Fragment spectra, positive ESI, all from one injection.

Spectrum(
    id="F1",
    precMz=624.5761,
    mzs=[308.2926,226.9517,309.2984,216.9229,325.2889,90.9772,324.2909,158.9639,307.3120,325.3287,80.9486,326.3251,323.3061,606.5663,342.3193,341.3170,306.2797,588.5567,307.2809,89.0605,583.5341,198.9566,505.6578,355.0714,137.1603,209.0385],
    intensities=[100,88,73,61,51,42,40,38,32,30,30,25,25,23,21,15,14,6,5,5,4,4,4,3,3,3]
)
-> Ion formula C38H75N2O4+; adduct and structure open. The selected precursor is its M+1 isotope peak. RT 34.7 min.

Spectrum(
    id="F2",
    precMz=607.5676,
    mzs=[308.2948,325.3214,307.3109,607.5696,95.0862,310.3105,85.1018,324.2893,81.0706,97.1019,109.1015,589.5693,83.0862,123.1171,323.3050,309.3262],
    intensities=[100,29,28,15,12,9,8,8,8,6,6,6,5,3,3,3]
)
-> Ion formula probably C39H75O4+. Some main peaks are unassigned, so the spectrum may be mixed. RT 34.8 min.

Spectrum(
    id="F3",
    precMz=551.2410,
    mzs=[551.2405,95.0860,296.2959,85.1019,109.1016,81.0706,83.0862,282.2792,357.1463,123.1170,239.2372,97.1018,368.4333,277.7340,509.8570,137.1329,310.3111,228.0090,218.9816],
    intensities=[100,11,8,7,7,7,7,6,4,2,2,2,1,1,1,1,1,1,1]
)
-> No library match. No confident formula. Small ions: 137.1329 C10H17+, 123.1170 C9H15+, 109.1016 C8H13+, 97.1018 C7H13+, 95.0860 C7H11+, 85.1019 C6H13+, 83.0862 C6H11+, 81.0706 C6H9+. RT 34.8 min.

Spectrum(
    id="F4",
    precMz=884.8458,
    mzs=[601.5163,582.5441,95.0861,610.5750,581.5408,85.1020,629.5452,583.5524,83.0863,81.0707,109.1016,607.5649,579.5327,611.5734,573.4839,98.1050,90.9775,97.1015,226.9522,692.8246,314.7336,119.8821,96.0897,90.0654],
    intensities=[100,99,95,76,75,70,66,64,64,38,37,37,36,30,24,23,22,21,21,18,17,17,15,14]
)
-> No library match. No confident formula. Small ions: 109.1016 C8H13+, 97.1015 C7H13+, 95.0861 C7H11+, 85.1020 C6H13+, 83.0863 C6H11+, 81.0707 C6H9+. RT 34.8 min.

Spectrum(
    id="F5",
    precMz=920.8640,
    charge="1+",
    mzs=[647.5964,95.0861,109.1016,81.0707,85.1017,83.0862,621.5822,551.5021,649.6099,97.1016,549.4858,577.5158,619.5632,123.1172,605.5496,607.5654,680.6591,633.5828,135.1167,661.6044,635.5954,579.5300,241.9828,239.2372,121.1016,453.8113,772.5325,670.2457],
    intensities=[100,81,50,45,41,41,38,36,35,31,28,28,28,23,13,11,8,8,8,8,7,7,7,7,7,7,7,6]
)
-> Ion formula C58H114NO6+; adduct and structure open. RT 35.0 min.
Peaks: 81.0707 C6H9+ | 83.0862 C6H11+ | 85.1017 C6H13+ | 95.0861 C7H11+ | 97.1016 C7H13+ | 109.1016 C8H13+ | 121.1016 C9H13+ | 123.1172 C9H15+ | 135.1167 C10H15+ | 239.2372 C16H31O+ | 621.5822 C40H77O4+ | 633.5828 C41H77O4+ | 680.6591 C43H86NO4+

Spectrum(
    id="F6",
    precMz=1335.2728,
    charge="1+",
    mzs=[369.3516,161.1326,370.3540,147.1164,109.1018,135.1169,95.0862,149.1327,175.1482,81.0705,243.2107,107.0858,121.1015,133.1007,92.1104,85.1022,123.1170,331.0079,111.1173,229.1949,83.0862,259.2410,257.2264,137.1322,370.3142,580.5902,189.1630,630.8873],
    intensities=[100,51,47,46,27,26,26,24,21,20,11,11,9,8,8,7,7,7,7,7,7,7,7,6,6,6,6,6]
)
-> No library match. No confident formula. Small ions: 149.1327 C11H17+, 135.1169 C10H15+, 123.1170 C9H15+, 121.1015 C9H13+, 111.1173 C8H15+, 109.1018 C8H13+, 107.0858 C8H11+, 95.0862 C7H11+, 83.0862 C6H11+, 81.0705 C6H9+. RT 35.1 min.

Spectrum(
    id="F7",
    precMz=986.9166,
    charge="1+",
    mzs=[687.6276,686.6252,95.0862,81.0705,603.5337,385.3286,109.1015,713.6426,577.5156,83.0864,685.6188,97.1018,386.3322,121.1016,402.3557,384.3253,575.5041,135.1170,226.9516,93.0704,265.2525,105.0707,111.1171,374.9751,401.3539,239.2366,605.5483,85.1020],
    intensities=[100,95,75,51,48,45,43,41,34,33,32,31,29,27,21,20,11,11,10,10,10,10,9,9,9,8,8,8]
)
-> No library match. No confident formula. Small ions: 135.1170 C10H15+, 121.1016 C9H13+, 111.1171 C8H15+, 109.1015 C8H13+, 105.0707 C8H9+, 97.1018 C7H13+, 95.0862 C7H11+, 93.0704 C7H9+, 85.1020 C6H13+, 83.0864 C6H11+, 81.0705 C6H9+. RT 35.1 min.

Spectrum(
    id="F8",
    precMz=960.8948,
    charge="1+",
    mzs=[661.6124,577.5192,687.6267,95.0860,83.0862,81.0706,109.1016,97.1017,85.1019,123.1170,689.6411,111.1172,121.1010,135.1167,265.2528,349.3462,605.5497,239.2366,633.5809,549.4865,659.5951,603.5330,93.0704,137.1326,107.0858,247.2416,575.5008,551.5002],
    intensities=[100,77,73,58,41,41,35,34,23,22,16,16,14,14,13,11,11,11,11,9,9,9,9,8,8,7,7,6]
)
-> Ion formula C61H118NO6+; adduct and structure open. Class: Glycerolipids. RT 35.1 min.
Peaks: 81.0706 C6H9+ | 83.0862 C6H11+ | 85.1019 C6H13+ | 93.0704 C7H9+ | 95.0860 C7H11+ | 97.1017 C7H13+ | 107.0858 C8H11+ | 109.1016 C8H13+ | 111.1172 C8H15+ | 121.1010 C9H13+ | 123.1170 C9H15+ | 135.1167 C10H15+ | 137.1326 C10H17+ | 265.2528 C18H33O+

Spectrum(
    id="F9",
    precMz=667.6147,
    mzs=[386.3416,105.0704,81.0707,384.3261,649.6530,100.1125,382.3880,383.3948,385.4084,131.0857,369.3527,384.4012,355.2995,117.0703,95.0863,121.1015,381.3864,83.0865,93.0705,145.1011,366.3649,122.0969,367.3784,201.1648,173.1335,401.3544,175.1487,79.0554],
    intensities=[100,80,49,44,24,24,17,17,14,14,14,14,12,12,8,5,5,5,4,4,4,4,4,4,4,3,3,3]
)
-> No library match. No confident formula. Small ions: 131.0857 C10H11+, 117.0703 C9H9+, 105.0704 C8H9+, 100.1125 C6H14N+, 95.0863 C7H11+, 81.0707 C6H9+. RT 35.2 min.

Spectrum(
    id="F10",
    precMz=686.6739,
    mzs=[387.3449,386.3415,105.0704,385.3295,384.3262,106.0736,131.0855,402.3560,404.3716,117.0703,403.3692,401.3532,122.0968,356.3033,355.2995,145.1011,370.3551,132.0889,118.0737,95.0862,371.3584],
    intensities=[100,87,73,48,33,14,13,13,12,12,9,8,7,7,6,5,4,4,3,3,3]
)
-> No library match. No confident formula. Small ions: 122.0968 C8H12N+, 117.0703 C9H9+, 105.0704 C8H9+. RT 35.2 min.

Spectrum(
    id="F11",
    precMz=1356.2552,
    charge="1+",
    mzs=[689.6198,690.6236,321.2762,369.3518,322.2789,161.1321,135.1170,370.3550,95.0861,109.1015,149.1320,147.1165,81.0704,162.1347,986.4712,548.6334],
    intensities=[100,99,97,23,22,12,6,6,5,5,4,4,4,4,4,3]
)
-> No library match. No confident formula. Small ions: 135.1170 C10H15+, 109.1015 C8H13+, 95.0861 C7H11+. RT 35.3 min.

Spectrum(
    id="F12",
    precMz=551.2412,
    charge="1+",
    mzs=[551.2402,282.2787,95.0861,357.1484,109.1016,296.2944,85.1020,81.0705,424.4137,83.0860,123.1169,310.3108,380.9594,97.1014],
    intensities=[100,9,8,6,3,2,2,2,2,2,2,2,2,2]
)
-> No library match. No confident formula. Small ions: 123.1169 C9H15+, 109.1016 C8H13+, 97.1014 C7H13+, 95.0861 C7H11+, 85.1020 C6H13+, 83.0860 C6H11+, 81.0705 C6H9+. RT 35.3 min.

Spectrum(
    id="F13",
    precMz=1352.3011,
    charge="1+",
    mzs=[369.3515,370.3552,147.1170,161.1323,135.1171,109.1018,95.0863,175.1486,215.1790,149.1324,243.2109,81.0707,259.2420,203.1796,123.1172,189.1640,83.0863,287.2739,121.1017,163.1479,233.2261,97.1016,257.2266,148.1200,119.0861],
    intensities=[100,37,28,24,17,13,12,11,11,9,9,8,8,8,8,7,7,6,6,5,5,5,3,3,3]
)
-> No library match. No confident formula. Small ions: 147.1170 C11H15+, 135.1171 C10H15+, 123.1172 C9H15+, 121.1017 C9H13+, 109.1018 C8H13+, 97.1016 C7H13+, 95.0863 C7H11+, 83.0863 C6H11+, 81.0707 C6H9+. RT 35.3 min.

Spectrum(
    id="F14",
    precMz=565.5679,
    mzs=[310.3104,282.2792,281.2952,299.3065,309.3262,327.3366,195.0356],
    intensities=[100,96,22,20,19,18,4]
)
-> Ion formula C36H73N2O2+; adduct and structure open. RT 35.3 min.

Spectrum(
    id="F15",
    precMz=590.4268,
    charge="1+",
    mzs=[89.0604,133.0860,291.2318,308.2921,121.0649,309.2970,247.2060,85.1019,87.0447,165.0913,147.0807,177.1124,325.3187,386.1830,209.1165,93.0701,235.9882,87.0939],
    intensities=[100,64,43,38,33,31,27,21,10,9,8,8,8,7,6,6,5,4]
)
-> Tentatively CCCCCCCCCc1ccc(OCCOCCOCCOCCOCCOCCOCCOCCO)cc1 or a related isomer (C31H56O9, [M+NH4]+). RT 35.4 min.
Ranked candidates for C31H56O9 [M+NH4]+: CCCCCCCCCc1ccc(OCCOCCOCCOCCOCCOCCOCCOCCO)cc1 15% | CCCCCCC(C)(C)c1ccc(OCCOCCOCCOCCOCCOCCOCCOCCO)cc1 15% | other 70%
Peaks: 85.1019 C6H13+ | 87.0447 C4H7O2+ | 93.0701 C7H9+ | 121.0649 C8H9O+ | 147.0807 C10H11O+ | 165.0913 C10H13O2+ | 247.2060 C17H27O+

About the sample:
Sample origin: Homo sapiens
Mass spectrometer: Exactive (Thermo Scientific)
Material: hepatoma cells
Extract: chloroform/methanol
Strain: HepG2
Treatment: palmitate
Study: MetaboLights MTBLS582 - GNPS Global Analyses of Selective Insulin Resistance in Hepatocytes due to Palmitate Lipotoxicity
